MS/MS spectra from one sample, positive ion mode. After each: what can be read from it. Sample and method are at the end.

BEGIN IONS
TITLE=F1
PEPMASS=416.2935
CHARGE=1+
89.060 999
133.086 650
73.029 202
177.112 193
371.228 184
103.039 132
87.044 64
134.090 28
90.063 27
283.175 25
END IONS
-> Low-mass fragments fit 103.039 C4H7O3+, 89.060 C4H9O2+, 87.044 C4H7O2+, 73.029 C3H5O2+. Often a marker: 89.060 (polyethylene glycol unit); isomers are possible. No confident formula. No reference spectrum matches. RT 110 s.

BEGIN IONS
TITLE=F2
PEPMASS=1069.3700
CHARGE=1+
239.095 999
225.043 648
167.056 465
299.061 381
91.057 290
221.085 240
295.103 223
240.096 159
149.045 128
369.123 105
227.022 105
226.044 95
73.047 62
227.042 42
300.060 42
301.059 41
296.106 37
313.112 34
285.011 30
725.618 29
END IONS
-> Reads as siloxane background ion. Estimated probability 0.95. RT 393 s.

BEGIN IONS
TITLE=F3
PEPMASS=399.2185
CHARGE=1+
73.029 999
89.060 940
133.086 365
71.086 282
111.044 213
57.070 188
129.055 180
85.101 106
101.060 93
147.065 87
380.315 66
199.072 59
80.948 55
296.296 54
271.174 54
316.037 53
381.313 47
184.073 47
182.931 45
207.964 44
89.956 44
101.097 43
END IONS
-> Low-mass fragments fit 89.060 C4H9O2+, 85.101 C6H13+, 73.029 C3H5O2+, 71.086 C5H11+, 57.070 C4H9+. Often a marker: 89.060 (polyethylene glycol unit); isomers are possible. Formula candidates: C24H31O5+ (73% of fragment height). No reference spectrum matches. RT 247 s.

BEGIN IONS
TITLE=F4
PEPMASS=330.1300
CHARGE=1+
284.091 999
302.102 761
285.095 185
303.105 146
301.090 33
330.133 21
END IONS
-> Formula candidates: C11H25NO8P+ (65% of fragment height). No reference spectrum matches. RT 177 s.

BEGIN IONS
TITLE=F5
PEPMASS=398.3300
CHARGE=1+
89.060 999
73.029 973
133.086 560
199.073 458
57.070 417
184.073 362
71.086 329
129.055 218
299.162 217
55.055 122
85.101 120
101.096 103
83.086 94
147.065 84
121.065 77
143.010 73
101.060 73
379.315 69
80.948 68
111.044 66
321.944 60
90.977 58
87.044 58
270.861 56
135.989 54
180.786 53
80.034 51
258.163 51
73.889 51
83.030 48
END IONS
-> Low-mass fragments fit 89.060 C4H9O2+, 73.029 C3H5O2+, 71.086 C5H11+, 57.070 C4H9+, 55.055 C4H7+. Often a marker: 89.060 (polyethylene glycol unit); isomers are possible. No confident formula. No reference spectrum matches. RT 273 s.

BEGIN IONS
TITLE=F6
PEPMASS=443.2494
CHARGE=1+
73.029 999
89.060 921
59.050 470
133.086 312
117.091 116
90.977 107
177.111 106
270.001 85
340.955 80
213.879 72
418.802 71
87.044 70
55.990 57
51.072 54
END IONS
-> C19H39O11+; most likely C19H38O11 as [M+H]+. No structure assigned. Estimated probability 0.73. RT 239 s.
Candidates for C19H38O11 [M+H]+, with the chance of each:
  O=COCCOCCOCCOCCOCCOCCOCCOCCOCCO (in silico), p=0.17
  O=C(O)CCOCCOCCOCCOCCOCCOCCOCCOCCO, p=0.05
  other, p=0.78

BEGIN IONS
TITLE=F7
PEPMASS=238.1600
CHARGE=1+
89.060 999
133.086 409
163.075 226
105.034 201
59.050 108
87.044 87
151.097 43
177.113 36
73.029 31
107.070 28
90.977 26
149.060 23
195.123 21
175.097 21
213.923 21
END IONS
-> Low-mass fragments fit 89.060 C4H9O2+, 59.050 C3H7O+. Often a marker: 89.060 (polyethylene glycol unit); isomers are possible. No confident formula. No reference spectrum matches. RT 32 s.

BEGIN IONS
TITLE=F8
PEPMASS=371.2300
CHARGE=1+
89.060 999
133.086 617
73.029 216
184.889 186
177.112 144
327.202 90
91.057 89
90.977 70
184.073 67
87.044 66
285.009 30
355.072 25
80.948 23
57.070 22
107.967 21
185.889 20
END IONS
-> Tentatively Octaethylene glycol, OCCOCCOCCOCCOCCOCCOCCOCCO (C16H34O9, [M+H]+). Estimated probability 0.64. RT 315 s.
Candidates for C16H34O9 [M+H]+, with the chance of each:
  Octaethylene glycol, OCCOCCOCCOCCOCCOCCOCCOCCO, p=0.64
  other, p=0.36

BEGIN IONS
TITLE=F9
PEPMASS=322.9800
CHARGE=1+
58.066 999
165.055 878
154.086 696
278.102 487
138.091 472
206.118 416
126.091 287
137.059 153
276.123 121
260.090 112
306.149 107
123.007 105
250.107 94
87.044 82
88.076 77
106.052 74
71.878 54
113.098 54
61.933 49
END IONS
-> Low-mass fragments fit 88.076 C4H10NO+, 87.044 C4H7O2+, 58.066 C3H8N+. No confident formula. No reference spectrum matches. RT 132 s.

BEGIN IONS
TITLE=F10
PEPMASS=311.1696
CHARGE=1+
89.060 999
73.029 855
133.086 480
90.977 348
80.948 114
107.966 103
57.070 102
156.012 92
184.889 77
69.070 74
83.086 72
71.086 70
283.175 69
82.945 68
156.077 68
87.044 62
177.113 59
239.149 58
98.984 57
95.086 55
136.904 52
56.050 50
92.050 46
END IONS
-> Tentatively O=COCCOCCOCCOCCOCCOCCO or a related isomer (C13H26O8, [M+H]+). Class: Carboxylic acids and derivatives. Estimated probability 0.52. RT 279 s.
Candidates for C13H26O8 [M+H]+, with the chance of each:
  O=COCCOCCOCCOCCOCCOCCO, p=0.39
  O=C(O)CCOCCOCCOCCOCCOCCO, p=0.03
  other, p=0.58

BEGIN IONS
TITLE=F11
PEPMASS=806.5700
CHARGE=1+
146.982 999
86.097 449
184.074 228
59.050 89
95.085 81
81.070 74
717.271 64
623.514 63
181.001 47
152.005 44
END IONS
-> Tentative composition C44H82NNaO8P+. Estimated probability 0.60. RT 327 s.

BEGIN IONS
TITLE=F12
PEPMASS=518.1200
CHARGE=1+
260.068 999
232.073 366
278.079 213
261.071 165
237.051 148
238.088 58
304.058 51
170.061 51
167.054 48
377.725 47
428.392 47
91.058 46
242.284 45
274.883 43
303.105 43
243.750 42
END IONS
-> Formula candidates: C29H21NNaO7+ (76% of fragment height). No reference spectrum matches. RT 37 s.

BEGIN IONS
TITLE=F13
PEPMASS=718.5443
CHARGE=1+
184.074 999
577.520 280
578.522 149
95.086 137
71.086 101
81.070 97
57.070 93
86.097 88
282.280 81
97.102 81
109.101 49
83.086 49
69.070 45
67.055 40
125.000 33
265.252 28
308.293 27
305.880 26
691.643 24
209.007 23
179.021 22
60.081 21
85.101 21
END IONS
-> Low-mass fragments fit 95.086 C7H11+, 86.097 C5H12N+, 81.070 C6H9+, 71.086 C5H11+, 57.070 C4H9+. No confident formula. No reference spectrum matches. RT 320 s.

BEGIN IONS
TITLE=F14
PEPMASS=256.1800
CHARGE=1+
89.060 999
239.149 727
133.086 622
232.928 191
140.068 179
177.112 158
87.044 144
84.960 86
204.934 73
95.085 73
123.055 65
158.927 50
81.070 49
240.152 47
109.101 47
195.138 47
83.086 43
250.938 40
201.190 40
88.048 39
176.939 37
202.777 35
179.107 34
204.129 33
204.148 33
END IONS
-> Low-mass fragments fit 95.085 C7H11+. No confident formula. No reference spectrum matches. RT 189 s.

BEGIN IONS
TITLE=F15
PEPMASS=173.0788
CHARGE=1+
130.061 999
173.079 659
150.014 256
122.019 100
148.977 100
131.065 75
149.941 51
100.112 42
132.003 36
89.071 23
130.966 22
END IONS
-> Tentative composition C6H14NaO4+. This spectrum alone may not be enough to confirm it. RT 251 s.

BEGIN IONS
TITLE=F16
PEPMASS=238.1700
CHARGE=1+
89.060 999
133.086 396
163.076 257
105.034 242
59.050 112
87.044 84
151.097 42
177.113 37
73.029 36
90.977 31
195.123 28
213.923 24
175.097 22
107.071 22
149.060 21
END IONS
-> Low-mass fragments fit 59.050 C3H7O+. No confident formula. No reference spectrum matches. RT 55 s.

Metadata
Source: Homo sapiens
MS platform: Q Exactive
Sample: extract: ethanol-water (9:1); method: C18 reverse phase, positive ESI, Q Exactive; run type: standard
Repository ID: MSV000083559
